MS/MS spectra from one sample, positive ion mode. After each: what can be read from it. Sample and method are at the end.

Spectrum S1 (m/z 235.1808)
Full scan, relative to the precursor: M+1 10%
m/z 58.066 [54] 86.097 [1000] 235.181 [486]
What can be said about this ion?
C14H23N2O+; most likely C14H22N2O as [M+H]+. No structure assigned. Confidence 0.99. Eluted at 11.1 min.
Assigned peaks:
- 235.181 = C14H23N2O+ (precursor)
- 86.097 = C5H12N+
- 58.066 = C3H8N+

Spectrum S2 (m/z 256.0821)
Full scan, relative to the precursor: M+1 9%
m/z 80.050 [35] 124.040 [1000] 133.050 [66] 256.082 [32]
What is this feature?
Likely ribosylnicotinic acid, O=C([O-])c1ccc[n+](C2OC(CO)C(O)C2O)c1 (C11H14NO6, [M]+). Confidence 0.83. Eluted at 10.1 min.
Possible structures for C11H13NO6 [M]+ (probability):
- ribosylnicotinic acid, O=C([O-])c1ccc[n+](C2OC(CO)C(O)C2O)c1, p=0.83
- not listed, p=0.17
Assigned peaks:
- 256.082 = C11H14NO6+ (precursor)
- 133.050 = C5H9O4+ from *C1OC(CO)C(O)C1O
- 124.040 = C6H6NO2+ from *[n+]1cccc(C(=O)[O-])c1

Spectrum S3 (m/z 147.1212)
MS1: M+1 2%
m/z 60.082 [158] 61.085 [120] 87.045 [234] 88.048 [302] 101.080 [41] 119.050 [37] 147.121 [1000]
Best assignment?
Ion formula C7H16NO2+; adduct and structure open. The selected precursor is its M+1 isotope peak. Eluted at 9.9 min.

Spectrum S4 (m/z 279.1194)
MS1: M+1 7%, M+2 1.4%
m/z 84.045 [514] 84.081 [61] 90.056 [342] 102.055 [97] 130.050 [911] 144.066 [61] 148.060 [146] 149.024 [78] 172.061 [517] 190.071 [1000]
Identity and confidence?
Ion formula probably C10H19N2O7+. Confidence 0.66. Eluted at 11.3 min.
Assigned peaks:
- 190.071 = C7H12NO5+ loss of C3H7NO2
- 172.061 = C7H10NO4+
- 149.024 = C8H5O3+
- 148.060 = C5H10NO4+
- 144.066 = C6H10NO3+
- 130.050 = C5H8NO3+
- 102.055 = C4H8NO2+
- 90.056 = C3H8NO2+
- 84.081 = C5H10N+
- 84.045 = C4H6NO+

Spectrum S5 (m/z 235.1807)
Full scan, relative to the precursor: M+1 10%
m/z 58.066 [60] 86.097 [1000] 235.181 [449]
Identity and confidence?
C14H23N2O+; most likely C14H22N2O as [M+H]+. No structure assigned. Confidence 0.72. Eluted at 10.9 min.
Assigned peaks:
- 235.181 = C14H23N2O+ (precursor)
- 86.097 = C5H12N+
- 58.066 = C3H8N+

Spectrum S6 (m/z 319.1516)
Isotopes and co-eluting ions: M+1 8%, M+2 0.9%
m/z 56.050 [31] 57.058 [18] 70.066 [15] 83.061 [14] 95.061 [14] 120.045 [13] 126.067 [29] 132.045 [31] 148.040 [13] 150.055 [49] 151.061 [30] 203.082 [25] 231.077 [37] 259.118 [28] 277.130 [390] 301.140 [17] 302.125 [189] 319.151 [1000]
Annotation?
Ion formula probably C14H19N6O3+. This scan alone may not settle the call. Confidence 0.75. Eluted at 10.2 min.
Assigned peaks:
- 319.151 = C14H19N6O3+ (precursor)
- 302.125 = C14H16N5O3+ loss of NH3
- 301.140 = C14H17N6O2+ loss of H2O
- 277.130 = C13H17N4O3+ loss of CH2N2
- 259.118 = C13H15N4O2+ loss of CH4N2O
- 231.077 = C12H11N2O3+ loss of C2H8N4
- 203.082 = C11H11N2O2+
- 151.061 = C6H7N4O+
- 150.055 = C8H8NO2+
- 132.045 = C8H6NO+
- 126.067 = C5H8N3O+
- 56.050 = C3H6N+

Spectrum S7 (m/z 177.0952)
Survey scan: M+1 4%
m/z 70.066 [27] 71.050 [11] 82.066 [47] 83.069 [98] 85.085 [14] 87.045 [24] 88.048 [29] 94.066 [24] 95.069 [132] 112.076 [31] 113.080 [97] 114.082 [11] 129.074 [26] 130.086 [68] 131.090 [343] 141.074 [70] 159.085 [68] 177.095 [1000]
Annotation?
Ion formula C7H14NO4+; adduct and structure open. The selected precursor is its M+1 isotope peak. Eluted at 10.0 min.

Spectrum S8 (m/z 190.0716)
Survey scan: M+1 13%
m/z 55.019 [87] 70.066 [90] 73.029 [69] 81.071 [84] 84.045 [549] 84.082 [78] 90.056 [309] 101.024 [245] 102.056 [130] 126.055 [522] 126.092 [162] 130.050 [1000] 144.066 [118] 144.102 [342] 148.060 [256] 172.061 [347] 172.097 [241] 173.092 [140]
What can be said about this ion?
[M+H]+ of C7H11NO5; best candidate, uncertain: 4-(1-carboxyethylamino)-4-oxobutanoic acid, CC(NC(=O)CCC(=O)O)C(=O)O. Likely class: Carboxylic acids and derivatives. Confidence 0.65. Eluted at 11.2 min.
Possible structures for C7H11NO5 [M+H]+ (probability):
- 4-(1-carboxyethylamino)-4-oxobutanoic acid, CC(NC(=O)CCC(=O)O)C(=O)O, p=0.65
- not listed, p=0.35
Assigned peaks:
- 172.061 = C7H10NO4+ loss of H2O
- 148.060 = C5H10NO4+ loss of C2H2O
- 144.066 = C6H10NO3+ loss of CH2O2
- 130.050 = C5H8NO3+ loss of C2H4O2
- 126.055 = C6H8NO2+ loss of CH2O2 + H2O
- 102.056 = C4H8NO2+ loss of C3H4O3
- 101.024 = C4H5O3+ loss of C3H7NO2
- 90.056 = C3H8NO2+
- 84.082 = C5H10N+
- 84.045 = C4H6NO+
- 81.071 = C6H9+
- 73.029 = C3H5O2+
- 70.066 = C4H8N+
- 55.019 = C3H3O+

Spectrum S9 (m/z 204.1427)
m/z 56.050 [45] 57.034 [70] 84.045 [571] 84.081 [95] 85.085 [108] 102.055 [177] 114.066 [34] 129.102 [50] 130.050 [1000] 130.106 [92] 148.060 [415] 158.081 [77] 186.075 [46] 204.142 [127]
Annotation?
Small ions: 84.081 C5H10N+, 57.034 C3H5O+. No formula scored well. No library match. The spectrum may be mixed. Eluted at 10.3 min.

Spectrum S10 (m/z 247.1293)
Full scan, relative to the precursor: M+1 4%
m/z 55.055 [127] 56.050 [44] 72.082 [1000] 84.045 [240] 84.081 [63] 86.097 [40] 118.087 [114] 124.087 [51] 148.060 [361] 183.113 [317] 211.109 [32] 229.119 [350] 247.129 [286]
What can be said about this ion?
[M+H]+ of C10H18N2O5; a weak lead is H-glu-val-oh, CC(C)C(NC(=O)C(N)CCC(=O)O)C(=O)O or something close to it. Confidence 0.63. Eluted at 10.4 min.
Possible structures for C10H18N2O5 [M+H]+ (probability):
- H-glu-val-oh, CC(C)C(NC(=O)C(N)CCC(=O)O)C(=O)O, p=0.63
- gamma-glutamylvaline, CC(C)C(NC(=O)CCC(N)C(=O)O)C(=O)O, p=0.04
- not listed, p=0.33
Assigned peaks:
- 247.129 = C10H19N2O5+ (precursor)
- 229.119 = C10H17N2O4+ loss of H2O
- 183.113 = C9H15N2O2+ loss of CH2O2 + H2O
- 148.060 = C5H10NO4+ loss of C5H9NO
- 118.087 = C5H12NO2+
- 86.097 = C5H12N+
- 84.081 = C5H10N+
- 84.045 = C4H6NO+
- 72.082 = C4H10N+
- 56.050 = C3H6N+
- 55.055 = C4H7+

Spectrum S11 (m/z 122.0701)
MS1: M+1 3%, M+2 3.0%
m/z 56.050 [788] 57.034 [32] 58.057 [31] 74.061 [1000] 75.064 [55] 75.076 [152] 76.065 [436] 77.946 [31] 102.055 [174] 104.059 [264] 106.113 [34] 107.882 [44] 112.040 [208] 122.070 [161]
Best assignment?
Precursor loses H2O to 104.059, CH2O2 to 76.065. Small ions: 74.061 C3H8NO+, 56.050 C3H6N+. No formula scored well. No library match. Eluted at 10.9 min.

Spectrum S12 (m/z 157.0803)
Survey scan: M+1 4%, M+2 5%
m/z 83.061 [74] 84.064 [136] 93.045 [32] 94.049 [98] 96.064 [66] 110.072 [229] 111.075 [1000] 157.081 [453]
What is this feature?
Ion formula C6H10N3O2+; adduct and structure open. The selected precursor is its M+1 isotope peak. Eluted at 10.9 min.

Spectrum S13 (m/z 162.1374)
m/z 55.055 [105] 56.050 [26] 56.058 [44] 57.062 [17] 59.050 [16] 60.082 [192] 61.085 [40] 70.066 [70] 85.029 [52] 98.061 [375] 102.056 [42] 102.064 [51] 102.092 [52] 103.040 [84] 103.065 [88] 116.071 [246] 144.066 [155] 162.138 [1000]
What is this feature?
Small ions: 102.092 C5H12NO+. No formula scored well. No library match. The spectrum may be mixed. Eluted at 10.0 min.

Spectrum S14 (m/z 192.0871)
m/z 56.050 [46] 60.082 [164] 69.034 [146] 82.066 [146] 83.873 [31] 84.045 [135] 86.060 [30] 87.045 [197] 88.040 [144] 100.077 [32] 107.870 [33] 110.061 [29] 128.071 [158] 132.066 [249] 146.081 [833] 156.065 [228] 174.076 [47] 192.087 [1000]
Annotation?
[M+H]+ of C7H13NO5; best candidate, uncertain: 2-(2-hydroxyethylamino)pentanedioic acid, O=C(O)CCC(NCCO)C(=O)O. Confidence 0.63. The spectrum may be mixed. Eluted at 10.4 min.
Possible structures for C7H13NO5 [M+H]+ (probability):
- 2-(2-hydroxyethylamino)pentanedioic acid, O=C(O)CCC(NCCO)C(=O)O, p=0.63
- CC(C(O)O)N1CC(O)C1C(=O)O (in silico), p=0.03
- not listed, p=0.34
Assigned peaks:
- 192.087 = C7H14NO5+ (precursor)
- 174.076 = C7H12NO4+ loss of H2O
- 156.065 = C7H10NO3+ loss of 2 H2O
- 146.081 = C6H12NO3+ loss of CH2O2
- 132.066 = C5H10NO3+ loss of C2H4O2
- 128.071 = C6H10NO2+ loss of CH2O2 + H2O
- 88.040 = C3H6NO2+
- 87.045 = C4H7O2+
- 84.045 = C4H6NO+
- 82.066 = C5H8N+
- 69.034 = C4H5O+
- 60.082 = C3H10N+
- 56.050 = C3H6N+

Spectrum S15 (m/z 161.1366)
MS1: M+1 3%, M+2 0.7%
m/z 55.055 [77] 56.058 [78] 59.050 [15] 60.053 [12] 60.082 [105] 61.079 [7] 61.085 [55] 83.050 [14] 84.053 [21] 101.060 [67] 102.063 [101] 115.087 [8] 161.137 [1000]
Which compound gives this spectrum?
Ion formula C8H18NO2+; adduct and structure open. The selected precursor is its M+1 isotope peak. Confidence 0.98. Eluted at 9.9 min.

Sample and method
Organism: Homo sapiens
Mass spectrometer: Thermo Q Exactive HF hybrid Orbitrap
This injection: material: feces; clinical group: not peanut allergic (tolerant); allergic infant: Tolerant 8 yrs; chromatography: HILIC; SeQuant ZIC-pHILIC (150 x 2.1 mm,5um)
Data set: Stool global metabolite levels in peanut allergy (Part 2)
